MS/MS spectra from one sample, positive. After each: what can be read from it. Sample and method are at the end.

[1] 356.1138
99.0612 (5), 105.0676 (11), 133.0643 (100, C9H9O+), 133.1003 (6, C10H13+), 143.1303 (5), 147.0791 (11, C10H11O+), 148.0234 (7, C5H10NS2+), 150.0385 (8), 161.0945 (9, C11H13O+ (loss of C9H9NS2)), 167.9928 (26, C7H6NS2+ (loss of C13H16O)), 175.1111 (14, C12H15O+ (loss of C8H7NS2)), 179.9983 (11), 189.1284 (19, C13H17O+ (loss of C7H5NS2)), 189.1604 (5), 190.1312 (13), 199.9609 (5), 201.1648 (7), 207.0843 (10, C12H15OS+ (loss of C8H7NS)), 224.1085 (5, C12H18NOS+ (loss of C8H4S)), 258.0671 (5), 266.0643 (15), 300.0517 (20, C16H14NOS2+ (loss of C4H8)), 302.0449 (7), 312.1514 (5), 322.1314 (10), 323.1314 (11), 324.1229 (6), 356.1135 (84, C20H22NOS2+ (precursor))
-> Best ion formula, uncertain: C20H22NOS2+. Confidence 0.53. tR 7.1 min.

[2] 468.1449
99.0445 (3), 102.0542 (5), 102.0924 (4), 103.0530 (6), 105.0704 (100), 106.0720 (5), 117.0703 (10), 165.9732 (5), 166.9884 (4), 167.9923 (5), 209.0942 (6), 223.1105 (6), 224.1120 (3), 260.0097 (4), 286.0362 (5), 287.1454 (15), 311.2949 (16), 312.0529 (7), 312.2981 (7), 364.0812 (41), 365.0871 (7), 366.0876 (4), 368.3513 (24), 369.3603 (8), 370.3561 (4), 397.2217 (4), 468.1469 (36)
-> Low-mass fragments fit 117.0703 C9H9+, 105.0704 C8H9+. Candidate ion formulas, none certain: C19H27NNaO11+ (69% of fragment height). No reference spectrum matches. tR 7.4 min.

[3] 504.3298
107.0440 (4), 117.0742 (5), 145.1013 (3, C11H13+), 162.1270 (5, C11H16N+), 163.1108 (11, C11H15O+), 180.1418 (5), 181.1048 (3), 190.1215 (12, C12H16NO+), 208.1343 (8, C12H18NO2+), 209.1225 (4), 216.1013 (7, C13H14NO2+), 232.1263 (5), 234.1116 (5), 236.1267 (21), 249.1100 (4), 254.1372 (12), 301.2122 (3, C18H30NaO2+), 305.1668 (6), 306.1783 (4), 332.1821 (12, C17H27NNaO4+ (loss of C10H20O2)), 388.2487 (14), 392.2049 (6, C19H31NNaO6+ (loss of C8H16)), 444.3075 (31, C25H43NNaO4+ (loss of C2H4O2)), 445.3082 (9), 446.3077 (5), 483.2402 (4), 502.3169 (5), 504.3284 (100, C27H47NNaO6+ (precursor))
-> Best ion formula, uncertain: C27H47NNaO6+. Confidence 0.61. tR 7.7 min.

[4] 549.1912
111.1182 (14), 117.0570 (17), 127.0753 (12, C7H11O2+), 127.1507 (14), 155.0182 (63, C4H11O2S2+), 156.0206 (22), 167.9930 (100, C7H6NS2+), 169.9917 (19, C6H4NO3S+), 184.0442 (77, C5H14NO2S2+), 186.0476 (13), 206.0954 (14, C15H12N+), 210.0389 (12, C10H12NS2+), 224.0250 (17), 228.0696 (42, C10H14NO3S+), 229.0711 (15), 288.0607 (16), 295.3163 (14), 343.6916 (12), 377.0470 (23, C17H17N2O2S3+ (loss of C10H20O2)), 377.1448 (13, C21H29S3+ (loss of C6H8N2O4)), 395.0530 (79, C17H19N2O3S3+ (loss of C10H18O)), 396.0465 (18), 396.0781 (17, C18H22NO3S3+ (loss of C9H15NO)), 397.0552 (21), 491.3672 (13), 546.4807 (14), 547.3672 (15), 547.4382 (14)
-> Likely formula C27H36N2O4S3 ([M+H]+, ion C27H37N2O4S3+). This scan alone may not settle the call. Confidence 0.74. tR 7.7 min.

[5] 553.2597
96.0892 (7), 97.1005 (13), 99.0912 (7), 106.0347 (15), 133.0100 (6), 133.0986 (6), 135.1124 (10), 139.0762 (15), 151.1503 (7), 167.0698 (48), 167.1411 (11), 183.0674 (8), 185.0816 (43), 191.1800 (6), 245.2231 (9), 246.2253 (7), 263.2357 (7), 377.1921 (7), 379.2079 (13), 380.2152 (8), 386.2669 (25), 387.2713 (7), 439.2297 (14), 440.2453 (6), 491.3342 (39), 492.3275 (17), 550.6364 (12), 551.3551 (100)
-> Low-mass fragments fit 99.0912 C5H11N2+, 97.1005 C7H13+. Formula: undetermined. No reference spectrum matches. tR 8.2 min.

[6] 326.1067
165.9772 (22, C7H4NS2+ (loss of C9H20S)), 166.9851 (34), 199.9658 (100, C7H6NS3+ (loss of C9H18)), 200.9671 (12), 201.9632 (8), 242.2515 (9), 243.2522 (6)
-> Best ion formula, uncertain: C16H24NS3+. Confidence 0.53. tR 8.1 min.

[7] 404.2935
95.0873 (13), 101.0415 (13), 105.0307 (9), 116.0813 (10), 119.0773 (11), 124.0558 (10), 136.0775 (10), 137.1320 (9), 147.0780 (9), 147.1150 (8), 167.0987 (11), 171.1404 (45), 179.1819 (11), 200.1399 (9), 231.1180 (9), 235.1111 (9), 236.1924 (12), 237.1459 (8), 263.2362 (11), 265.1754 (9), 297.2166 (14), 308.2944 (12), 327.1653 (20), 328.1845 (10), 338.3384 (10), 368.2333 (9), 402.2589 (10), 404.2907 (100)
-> Composition C26H39NNaO+; not identified further. This ion alone may not settle the call. tR 7.6 min.

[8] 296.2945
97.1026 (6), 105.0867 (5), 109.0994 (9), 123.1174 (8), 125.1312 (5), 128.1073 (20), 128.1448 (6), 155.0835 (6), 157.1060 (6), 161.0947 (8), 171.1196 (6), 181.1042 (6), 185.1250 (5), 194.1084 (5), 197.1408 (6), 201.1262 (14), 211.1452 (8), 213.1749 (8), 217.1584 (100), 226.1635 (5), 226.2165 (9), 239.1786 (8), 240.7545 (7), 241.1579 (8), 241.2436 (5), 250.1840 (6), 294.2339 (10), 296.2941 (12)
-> Best ion formula, uncertain: C19H38NO+. This scan alone may not settle the call. Much of the strong signal is not assigned to this ion. tR 7.6 min.

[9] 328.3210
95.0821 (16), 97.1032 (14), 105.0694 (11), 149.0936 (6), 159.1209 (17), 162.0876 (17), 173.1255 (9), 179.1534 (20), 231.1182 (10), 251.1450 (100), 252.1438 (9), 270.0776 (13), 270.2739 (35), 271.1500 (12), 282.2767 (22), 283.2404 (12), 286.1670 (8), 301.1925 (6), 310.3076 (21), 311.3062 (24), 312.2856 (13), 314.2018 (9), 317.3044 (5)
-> Composition C20H42NO2+; not identified further. Much of the strong signal is not assigned to this ion. tR 7.6 min.

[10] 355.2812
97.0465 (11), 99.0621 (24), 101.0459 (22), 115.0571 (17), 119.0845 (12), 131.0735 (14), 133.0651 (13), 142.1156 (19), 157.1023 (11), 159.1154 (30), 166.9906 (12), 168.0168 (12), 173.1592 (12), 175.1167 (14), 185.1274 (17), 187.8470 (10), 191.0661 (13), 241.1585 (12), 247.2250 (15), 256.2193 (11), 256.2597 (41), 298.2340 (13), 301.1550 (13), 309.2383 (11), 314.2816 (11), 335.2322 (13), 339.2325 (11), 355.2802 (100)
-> Best ion formula, uncertain: C21H39O4+. This scan alone may not settle the call. tR 7.2 min.

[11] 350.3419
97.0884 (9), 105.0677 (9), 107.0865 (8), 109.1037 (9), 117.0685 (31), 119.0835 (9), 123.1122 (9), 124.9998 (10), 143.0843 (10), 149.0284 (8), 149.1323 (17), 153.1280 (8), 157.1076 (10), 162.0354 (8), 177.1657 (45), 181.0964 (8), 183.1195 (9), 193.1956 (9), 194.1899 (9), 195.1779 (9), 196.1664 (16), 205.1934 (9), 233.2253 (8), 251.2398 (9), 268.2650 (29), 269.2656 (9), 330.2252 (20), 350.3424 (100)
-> Low-mass fragments fit 153.1280 C10H17O+, 149.1323 C11H17+, 107.0865 C8H11+. Formula: undetermined. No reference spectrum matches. tR 8.2 min.

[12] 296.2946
96.0956 (4), 99.0767 (4), 119.0866 (7, C9H11+ (loss of C10H27NO)), 123.1138 (4), 128.0615 (5), 147.0547 (4), 147.0840 (4), 161.1077 (4), 165.1019 (4), 169.0979 (3), 171.1260 (3), 183.1165 (4), 185.1258 (7), 197.1362 (6), 210.1351 (5), 214.2163 (100, C13H28NO+ (loss of C6H10)), 215.2120 (11), 216.2166 (4), 277.1938 (4), 296.2929 (11, C19H38NO+ (precursor))
-> Best ion formula, uncertain: C19H38NO+. Confidence 0.58. tR 7.5 min.

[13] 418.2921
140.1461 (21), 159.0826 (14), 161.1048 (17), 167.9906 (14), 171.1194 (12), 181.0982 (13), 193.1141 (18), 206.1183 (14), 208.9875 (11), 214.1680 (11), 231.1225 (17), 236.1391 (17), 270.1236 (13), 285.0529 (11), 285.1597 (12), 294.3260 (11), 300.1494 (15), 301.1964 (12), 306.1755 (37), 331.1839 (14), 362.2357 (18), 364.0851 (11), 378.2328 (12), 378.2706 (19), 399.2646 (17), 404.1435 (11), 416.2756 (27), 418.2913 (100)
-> Best ion formula, uncertain: C23H41NNaO4+. This ion alone may not settle the call. Much of the strong signal is not assigned to this ion. tR 7.7 min.

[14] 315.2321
101.0564 (9), 105.0665 (11), 107.0861 (11, C8H11+), 109.1008 (22, C8H13+), 117.0700 (77, C9H9+ (loss of C12H22O2)), 129.0711 (11), 131.0861 (47, C10H11+ (loss of C11H20O2)), 133.1017 (83, C10H13+ (loss of C11H18O2)), 143.0858 (22, C11H11+ (loss of C10H20O2)), 157.0975 (29), 159.1179 (100), 160.1225 (18), 165.0689 (11, C13H9+ (loss of C8H22O2)), 169.1046 (9), 173.1313 (84, C13H17+ (loss of C8H14O2)), 174.1371 (15), 183.1109 (14), 185.1329 (47, C14H17+ (loss of C7H14O2)), 186.1393 (12), 195.1155 (11), 199.1483 (19, C15H19+ (loss of C6H12O2)), 211.1563 (9), 213.1664 (13), 223.1476 (17), 225.1618 (11, C17H21+ (loss of C4H10O2)), 253.1955 (23, C19H25+ (loss of C2H6O2)), 255.2052 (14), 315.2310 (15, C21H31O2+ (precursor))
-> Likely formula C21H30O2 ([M+H]+, ion C21H31O2+). Confidence 0.93. tR 7.7 min.
Candidates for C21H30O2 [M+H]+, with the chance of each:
  Methyl dehydroabietate, COC(=O)C1(C)CCCC2(C)c3ccc(C(C)C)cc3CCC12 (0.45)
  something else (0.55)

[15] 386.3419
95.0842 (3, C7H11+), 105.0720 (5), 109.1031 (1), 111.1166 (1, C8H15+), 116.0717 (1), 119.0912 (1), 121.1027 (1), 122.0944 (2), 129.0706 (1, C10H9+), 135.1176 (1, C10H15+), 149.1358 (2), 157.0824 (1), 161.1321 (2, C12H17+), 163.1549 (1), 189.1588 (1), 213.1637 (1, C16H21+ (loss of C10H23NO)), 243.2115 (1, C18H27+ (loss of C8H17NO)), 245.1373 (1), 259.2425 (2, C19H31+ (loss of C7H13NO)), 287.2394 (2), 304.2636 (21, C20H34NO+ (loss of C6H10)), 305.2679 (6), 316.7158 (1), 326.3350 (1), 327.3419 (1), 349.3427 (1), 384.3239 (2), 386.3417 (100, C26H44NO+ (precursor))
-> Best ion formula, uncertain: C26H44NO+. Confidence 0.57. tR 8.2 min.

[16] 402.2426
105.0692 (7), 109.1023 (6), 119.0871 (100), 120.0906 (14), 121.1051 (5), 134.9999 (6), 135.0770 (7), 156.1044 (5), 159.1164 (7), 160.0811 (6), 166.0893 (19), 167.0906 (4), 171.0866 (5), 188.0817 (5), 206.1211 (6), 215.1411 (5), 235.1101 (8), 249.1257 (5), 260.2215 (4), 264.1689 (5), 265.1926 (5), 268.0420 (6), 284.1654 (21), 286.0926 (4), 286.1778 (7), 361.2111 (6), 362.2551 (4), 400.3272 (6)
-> Low-mass fragments fit 159.1164 C12H15+, 109.1023 C8H13+. Formula: undetermined. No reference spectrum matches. tR 7.3 min.

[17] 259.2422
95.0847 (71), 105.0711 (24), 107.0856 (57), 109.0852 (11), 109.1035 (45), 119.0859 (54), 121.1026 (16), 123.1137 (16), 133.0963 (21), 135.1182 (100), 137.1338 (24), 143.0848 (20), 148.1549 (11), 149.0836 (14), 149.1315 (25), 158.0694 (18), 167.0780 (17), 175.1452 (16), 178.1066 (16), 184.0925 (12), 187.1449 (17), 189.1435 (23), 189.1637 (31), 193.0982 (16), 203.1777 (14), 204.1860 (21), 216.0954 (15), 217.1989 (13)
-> Composition C19H31+; not identified further. tR 7.4 min.

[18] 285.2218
95.0841 (18, C7H11+ (loss of C13H18O)), 97.0644 (70, C6H9O+ (loss of C14H20)), 103.0570 (10), 105.0758 (34), 107.0885 (16), 115.0459 (12), 117.0461 (10), 117.0708 (26, C9H9+ (loss of C11H20O)), 119.0785 (11), 122.1046 (10), 131.0838 (34), 133.1012 (100, C10H13+ (loss of C10H16O)), 134.1010 (12), 143.0848 (12, C11H11+ (loss of C9H18O)), 144.0868 (12), 145.1013 (52, C11H13+ (loss of C9H16O)), 146.1042 (16), 147.1157 (26, C11H15+ (loss of C9H14O)), 149.0615 (11), 161.0454 (9), 169.1012 (15, C13H13+ (loss of C7H16O)), 183.1173 (29, C14H15+ (loss of C6H14O)), 187.1474 (15, C14H19+ (loss of C6H10O)), 198.8735 (14), 199.1551 (17), 243.1766 (70), 244.1834 (15), 283.1720 (16)
-> Best ion formula, uncertain: C20H29O+. Confidence 0.85. tR 7.1 min.
Candidates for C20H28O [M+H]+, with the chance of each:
  3,4-didehydro retinol, CC(C=CC1=C(C)C=CCC1(C)C)=CC=CC(C)=CCO (0.09)
  CC12CCCC1C1C3CC3C3=CC(=O)CCC3(C)C1CC2 (0.06)
  CC(C)c1ccc2c(c1)CCC1C(C)(C)C(=O)CCC21C (0.04)
  something else (0.81)

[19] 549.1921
117.0675 (16), 133.0637 (9, C9H9O+), 135.1171 (8, C10H15+), 155.0181 (35, C4H11O2S2+), 167.9937 (100, C7H6NS2+), 169.9876 (12), 177.1128 (9), 184.0433 (36, C8H10NO2S+), 208.0795 (11, C11H14NOS+), 210.0591 (24, C10H12NO2S+), 224.0168 (19), 226.0811 (7), 228.0394 (9), 228.0692 (54, C10H14NO3S+), 229.0707 (11), 252.2034 (8), 266.1648 (9), 308.1515 (8), 329.2033 (9, C20H29N2S+), 341.2118 (8, C19H33O3S+), 377.0430 (18, C17H17N2O2S3+ (loss of C10H20O2)), 383.1978 (10, C19H31N2O4S+ (loss of C8H6S2)), 383.2500 (9, C24H35N2S+ (loss of C3H2O4S2)), 395.0544 (74, C17H19N2O3S3+ (loss of C10H18O)), 396.0513 (17), 450.2329 (9), 491.3666 (22), 547.4489 (8)
-> Likely formula C27H36N2O4S3 ([M+H]+, ion C27H37N2O4S3+). This scan alone may not settle the call. Confidence 0.72. tR 7.7 min.

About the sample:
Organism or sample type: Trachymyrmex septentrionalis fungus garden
Acquired on: maXis
Method: C18 UHPLC, maXis Q-TOF ESI
Extract: DCM:MeOH 2:1
Material: fungus garden
Dataset: 20180213 NSF FGA metadata MassIVE
MassIVE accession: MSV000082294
